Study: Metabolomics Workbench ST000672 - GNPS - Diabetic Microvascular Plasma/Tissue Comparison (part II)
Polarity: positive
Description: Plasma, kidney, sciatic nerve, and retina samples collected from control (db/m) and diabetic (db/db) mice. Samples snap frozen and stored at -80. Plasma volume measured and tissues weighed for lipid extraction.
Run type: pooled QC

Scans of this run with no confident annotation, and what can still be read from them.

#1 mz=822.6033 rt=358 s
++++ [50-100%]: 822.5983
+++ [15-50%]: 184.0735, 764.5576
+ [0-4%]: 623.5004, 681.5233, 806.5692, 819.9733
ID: Tentative composition C47H85NO8P+. A better scan would help confirm this.
Peak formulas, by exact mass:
- 822.5983 C47H85NO8P+ (precursor)
- 764.5576 C44H79NO7P+
- 681.5233 C40H74O6P+
- 184.0735 C5H15NO4P+

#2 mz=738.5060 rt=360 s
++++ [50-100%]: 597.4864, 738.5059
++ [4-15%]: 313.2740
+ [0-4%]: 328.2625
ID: Ion formula C41H73NO8P+; adduct and structure open.

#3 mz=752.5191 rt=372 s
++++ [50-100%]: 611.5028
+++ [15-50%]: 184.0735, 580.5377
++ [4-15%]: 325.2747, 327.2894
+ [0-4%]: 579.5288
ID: Ion formula C42H75NO8P+; adduct and structure open.

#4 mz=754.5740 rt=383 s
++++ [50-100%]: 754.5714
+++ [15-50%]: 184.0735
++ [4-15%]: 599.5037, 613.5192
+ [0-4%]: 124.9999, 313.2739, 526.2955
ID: Tentative composition C43H81NO7P+. Class: Glycerophospholipids.
Peak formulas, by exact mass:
- 754.5714 C43H81NO7P+ (precursor)
- 613.5192 C40H69O4+
- 599.5037 C39H67O4+
- 313.2739 C19H37O3+
- 184.0735 C5H15NO4P+

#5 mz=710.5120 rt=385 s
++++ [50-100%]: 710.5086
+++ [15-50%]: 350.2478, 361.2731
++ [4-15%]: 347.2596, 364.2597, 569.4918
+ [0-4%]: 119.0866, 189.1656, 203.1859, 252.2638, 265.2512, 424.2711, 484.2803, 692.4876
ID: Tentative composition C40H73NO7P+.
Peak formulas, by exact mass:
- 710.5086 C40H73NO7P+ (precursor)
- 569.4918 C38H65O3+
- 484.2803 C25H43NO6P+
- 364.2597 C18H39NO4P+
- 361.2731 C23H37O3+
- 347.2596 C22H35O3+

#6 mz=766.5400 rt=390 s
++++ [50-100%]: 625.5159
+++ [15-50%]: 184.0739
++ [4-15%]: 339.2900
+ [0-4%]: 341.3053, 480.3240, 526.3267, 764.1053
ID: Ion formula C43H77NO8P+; adduct and structure open.

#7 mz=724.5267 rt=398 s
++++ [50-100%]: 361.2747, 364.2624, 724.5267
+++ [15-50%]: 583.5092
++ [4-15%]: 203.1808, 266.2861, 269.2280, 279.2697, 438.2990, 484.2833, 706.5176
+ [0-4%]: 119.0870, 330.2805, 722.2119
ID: Tentatively the lipid PE O-36:5 (C41H74NO7P, [M+H]+).
Peak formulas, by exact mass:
- 724.5267 C41H75NO7P+ (precursor)
- 706.5176 C41H73NO6P+
- 583.5092 C39H67O3+
- 484.2833 C25H43NO6P+
- 438.2990 C21H45NO6P+
- 361.2747 C23H37O3+
- 279.2697 C19H35O+
- 269.2280 C20H29+
- 266.2861 C18H36N+
- 203.1808 C15H23+

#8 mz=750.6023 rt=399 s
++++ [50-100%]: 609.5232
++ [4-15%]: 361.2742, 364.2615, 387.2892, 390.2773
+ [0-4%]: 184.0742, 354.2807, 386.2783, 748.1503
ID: Tentative formulas, best first: C48H80NO5+ (90% of fragment height).

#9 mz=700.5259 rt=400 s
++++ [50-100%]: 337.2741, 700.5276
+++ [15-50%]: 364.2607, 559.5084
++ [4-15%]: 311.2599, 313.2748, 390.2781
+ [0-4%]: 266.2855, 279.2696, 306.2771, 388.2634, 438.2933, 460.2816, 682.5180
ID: Tentatively the lipid PE O-34:3 (C39H74NO7P, [M+H]+).
Peak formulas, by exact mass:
- 700.5276 C39H75NO7P+ (precursor)
- 559.5084 C37H67O3+
- 460.2816 C23H43NO6P+
- 390.2781 C20H41NO4P+
- 388.2634 C20H39NO4P+
- 364.2607 C18H39NO4P+
- 337.2741 C21H37O3+
- 313.2748 C19H37O3+
- 311.2599 C19H35O3+
- 279.2696 C19H35O+
- 266.2855 C18H36N+

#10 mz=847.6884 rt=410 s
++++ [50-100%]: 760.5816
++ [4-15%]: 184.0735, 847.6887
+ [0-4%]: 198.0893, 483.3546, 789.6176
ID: Probably PC 39:1, C47H92NO8P, as [M+NH4]+. A better scan would help confirm this.
Peak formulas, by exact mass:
- 847.6887 C47H96N2O8P+ (precursor)
- 760.5816 C42H83NO8P+
- 184.0735 C5H15NO4P+

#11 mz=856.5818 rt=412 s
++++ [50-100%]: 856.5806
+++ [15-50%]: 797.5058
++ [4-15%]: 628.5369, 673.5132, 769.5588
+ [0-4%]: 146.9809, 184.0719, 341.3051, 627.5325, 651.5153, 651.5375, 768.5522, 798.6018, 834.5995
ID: Tentatively the lipid PC 40:6 (C48H84NO8P, [M+Na]+).
Peak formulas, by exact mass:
- 856.5806 C48H84NNaO8P+ (precursor)
- 797.5058 C45H75NaO8P+
- 628.5369 C35H76NNaO4P+

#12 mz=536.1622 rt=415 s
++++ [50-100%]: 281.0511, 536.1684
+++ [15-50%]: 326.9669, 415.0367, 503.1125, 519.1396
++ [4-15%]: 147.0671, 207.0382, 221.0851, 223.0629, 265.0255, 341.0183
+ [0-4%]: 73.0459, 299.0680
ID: Likely siloxane background ion.

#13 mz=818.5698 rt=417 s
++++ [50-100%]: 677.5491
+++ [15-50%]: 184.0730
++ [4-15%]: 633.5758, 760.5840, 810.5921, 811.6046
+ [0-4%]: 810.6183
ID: Ion formula C47H81NO8P+; adduct and structure open.

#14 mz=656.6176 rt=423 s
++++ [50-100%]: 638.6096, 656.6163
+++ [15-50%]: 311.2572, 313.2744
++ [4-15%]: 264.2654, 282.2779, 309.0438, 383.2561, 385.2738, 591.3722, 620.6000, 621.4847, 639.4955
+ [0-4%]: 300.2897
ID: Ion C40H82NO5+, likely [M+H]+ of C40H81NO5; structure open. Class: Sphingolipids.
Peak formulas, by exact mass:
- 656.6163 C40H82NO5+ (precursor)
- 638.6096 C40H80NO4+
- 620.6000 C40H78NO3+
- 313.2744 C19H37O3+
- 311.2572 C19H35O3+
- 300.2897 C18H38NO2+
- 282.2779 C18H36NO+

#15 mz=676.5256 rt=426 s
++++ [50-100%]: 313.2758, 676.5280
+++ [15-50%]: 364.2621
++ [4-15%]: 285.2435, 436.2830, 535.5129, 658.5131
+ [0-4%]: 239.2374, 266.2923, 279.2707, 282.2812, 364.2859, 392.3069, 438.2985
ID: Tentatively the lipid PE O-32:1 (C37H74NO7P, [M+H]+).
Peak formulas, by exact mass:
- 676.5280 C37H75NO7P+ (precursor)
- 658.5131 C37H73NO6P+
- 436.2830 C21H43NO6P+
- 313.2758 C19H37O3+
- 285.2435 C17H33O3+

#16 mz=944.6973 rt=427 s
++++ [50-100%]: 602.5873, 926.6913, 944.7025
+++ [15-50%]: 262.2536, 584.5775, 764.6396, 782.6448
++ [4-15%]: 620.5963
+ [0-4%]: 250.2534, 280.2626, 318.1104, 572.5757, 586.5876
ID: Tentatively the lipid Hex2Cer 40:2;O2 (C52H97NO13, [M+H]+).
Peak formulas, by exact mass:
- 944.7025 C52H98NO13+ (precursor)
- 926.6913 C52H96NO12+
- 782.6448 C50H86O6+•
- 764.6396 C46H86NO7+
- 620.5963 C40H78NO3+
- 602.5873 C40H76NO2+
- 584.5775 C40H74NO+
- 262.2536 C18H32N+

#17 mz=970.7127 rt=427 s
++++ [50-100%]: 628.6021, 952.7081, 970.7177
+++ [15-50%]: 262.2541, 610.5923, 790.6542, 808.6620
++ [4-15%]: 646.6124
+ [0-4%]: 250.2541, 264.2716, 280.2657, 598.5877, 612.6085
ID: Tentatively the lipid Hex2Cer 42:3;O2 (C54H99NO13, [M+H]+).
Peak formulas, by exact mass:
- 970.7177 C54H100NO13+ (precursor)
- 952.7081 C54H98NO12+
- 808.6620 C48H90NO8+
- 790.6542 C48H88NO7+
- 646.6124 C42H80NO3+
- 628.6021 C42H78NO2+
- 610.5923 C42H76NO+
- 262.2541 C18H32N+

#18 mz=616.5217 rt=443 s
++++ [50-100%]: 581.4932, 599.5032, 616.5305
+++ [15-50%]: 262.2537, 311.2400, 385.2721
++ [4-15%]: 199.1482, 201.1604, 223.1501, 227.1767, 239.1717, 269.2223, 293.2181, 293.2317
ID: Unknown.

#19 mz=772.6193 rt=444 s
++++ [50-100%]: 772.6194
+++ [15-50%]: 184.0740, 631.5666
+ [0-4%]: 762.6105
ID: Probably PC O-36:2, C44H86NO7P, as [M+H]+.
Peak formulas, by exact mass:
- 772.6194 C44H87NO7P+ (precursor)
- 631.5666 C41H75O4+
- 184.0740 C5H15NO4P+

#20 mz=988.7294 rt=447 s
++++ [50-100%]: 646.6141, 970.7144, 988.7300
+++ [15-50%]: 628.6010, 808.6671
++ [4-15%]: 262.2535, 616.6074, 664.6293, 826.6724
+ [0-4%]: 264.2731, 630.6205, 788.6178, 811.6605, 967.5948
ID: Tentatively the lipid Hex2Cer 42:2;O3 (C54H101NO14, [M+H]+).
Peak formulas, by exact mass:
- 988.7300 C54H102NO14+ (precursor)
- 970.7144 C54H100NO13+
- 826.6724 C48H92NO9+
- 808.6671 C48H90NO8+
- 646.6141 C42H80NO3+
- 628.6010 C42H78NO2+
- 616.6074 C41H78NO2+
- 262.2535 C18H32N+

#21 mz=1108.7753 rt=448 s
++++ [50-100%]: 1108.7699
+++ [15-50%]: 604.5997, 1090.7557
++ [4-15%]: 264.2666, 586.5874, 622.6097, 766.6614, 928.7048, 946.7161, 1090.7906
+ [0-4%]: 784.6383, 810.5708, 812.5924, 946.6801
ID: Ion formula C58H110NO18+; adduct and structure open. Class: Sphingolipids.
Peak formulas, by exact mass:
- 1108.7699 C58H110NO18+ (precursor)
- 1090.7557 C58H108NO17+
- 946.7161 C52H100NO13+
- 946.6801 C51H96NO14+
- 928.7048 C52H98NO12+
- 766.6614 C46H88NO7+
- 622.6097 C40H80NO3+

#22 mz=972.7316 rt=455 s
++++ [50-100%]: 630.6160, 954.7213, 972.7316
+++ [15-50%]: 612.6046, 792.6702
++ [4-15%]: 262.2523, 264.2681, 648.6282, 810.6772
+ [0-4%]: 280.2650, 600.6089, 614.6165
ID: Tentatively the lipid Hex2Cer 42:2;O2 (C54H101NO13, [M+H]+).
Peak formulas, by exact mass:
- 972.7316 C54H102NO13+ (precursor)
- 954.7213 C54H100NO12+
- 810.6772 C48H92NO8+
- 792.6702 C48H90NO7+
- 648.6282 C42H82NO3+
- 630.6160 C42H80NO2+
- 264.2681 C18H34N+
- 262.2523 C18H32N+

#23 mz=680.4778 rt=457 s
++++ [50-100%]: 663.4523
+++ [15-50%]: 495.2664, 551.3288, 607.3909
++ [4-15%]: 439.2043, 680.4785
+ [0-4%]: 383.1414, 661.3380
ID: [M+NH4]+ of C42H63O4P; probably Tris(2,4-di-tert-butylphenyl)phosphate, CC(C)(C)c1ccc(OP(=O)(Oc2ccc(C(C)(C)C)cc2C(C)(C)C)Oc2ccc(C(C)(C)C)cc2C(C)(C)C)c(C(C)(C)C)c1 or a near isomer. Class: Organic phosphoric acids and derivatives.
Peak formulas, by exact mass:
- 680.4785 C42H67NO4P+ (precursor)
- 663.4523 C42H64O4P+
- 607.3909 C38H56O4P+
- 551.3288 C34H48O4P+
- 495.2664 C30H40O4P+
- 439.2043 C26H32O4P+
Ranked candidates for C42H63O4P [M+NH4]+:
- Tris(2,4-di-tert-butylphenyl)phosphate, CC(C)(C)c1ccc(OP(=O)(Oc2ccc(C(C)(C)C)cc2C(C)(C)C)Oc2ccc(C(C)(C)C)cc2C(C)(C)C)c(C(C)(C)C)c1 0.36
- tris(3,5-ditert-butylphenyl) phosphate, CC(C)(C)c1cc(OP(=O)(Oc2cc(C(C)(C)C)cc(C(C)(C)C)c2)Oc2cc(C(C)(C)C)cc(C(C)(C)C)c2)cc(C(C)(C)C)c1 0.04
- something else 0.60

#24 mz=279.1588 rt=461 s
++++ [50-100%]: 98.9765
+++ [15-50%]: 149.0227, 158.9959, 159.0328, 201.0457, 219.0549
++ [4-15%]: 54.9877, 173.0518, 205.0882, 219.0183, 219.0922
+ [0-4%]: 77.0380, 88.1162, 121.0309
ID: Probably not a sample metabolite as such: calcium adduct ion, CaC10H27N2O4+.

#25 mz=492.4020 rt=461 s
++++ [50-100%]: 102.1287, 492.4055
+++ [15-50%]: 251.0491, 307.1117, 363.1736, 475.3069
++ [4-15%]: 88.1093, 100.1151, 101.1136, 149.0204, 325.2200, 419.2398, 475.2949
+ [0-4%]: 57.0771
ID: Tentative formulas, best first: C30H54NO4+ (28% of fragment height). Fragments with one fitting formula: 102.1287 C6H16N+.

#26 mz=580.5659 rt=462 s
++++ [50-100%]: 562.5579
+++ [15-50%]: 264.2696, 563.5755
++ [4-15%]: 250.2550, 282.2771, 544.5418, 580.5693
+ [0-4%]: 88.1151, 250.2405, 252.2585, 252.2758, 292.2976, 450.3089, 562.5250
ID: Tentative formulas, best first: C37H74NO3+ (40% of fragment height). Top candidate: [M+H]+ of C37H73NO3. Under C37H74NO3+: fragments: 562.5579 C37H72NO2+, 264.2696 C18H34N+. Neutral losses: H2O to 562.5579.

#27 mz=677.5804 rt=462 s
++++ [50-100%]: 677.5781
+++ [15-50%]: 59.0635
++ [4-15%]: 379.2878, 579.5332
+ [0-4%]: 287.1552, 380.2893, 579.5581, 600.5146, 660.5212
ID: Tentative composition C41H77N2O5+. This ion alone may not settle the call.

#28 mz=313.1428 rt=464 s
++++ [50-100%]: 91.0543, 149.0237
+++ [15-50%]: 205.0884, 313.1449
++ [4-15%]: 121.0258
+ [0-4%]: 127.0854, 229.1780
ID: [M+H]+ of C19H20O4; probably Benzyl butyl phthalate, CCCCOC(=O)c1ccccc1C(=O)OCc1ccccc1 or a near isomer. Class: Benzene and substituted derivatives.
Peak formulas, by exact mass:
- 313.1449 C19H21O4+ (precursor)
- 149.0237 C8H5O3+
- 91.0543 C7H7+
Ranked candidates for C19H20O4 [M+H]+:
- Benzyl butyl phthalate, CCCCOC(=O)c1ccccc1C(=O)OCc1ccccc1 0.45
- something else 0.55

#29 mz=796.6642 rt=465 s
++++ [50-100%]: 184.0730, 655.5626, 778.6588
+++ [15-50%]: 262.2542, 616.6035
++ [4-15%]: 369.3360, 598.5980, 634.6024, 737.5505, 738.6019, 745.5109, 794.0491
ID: Neutral losses: H2O to 778.6588, C6H12O6 to 616.6035.
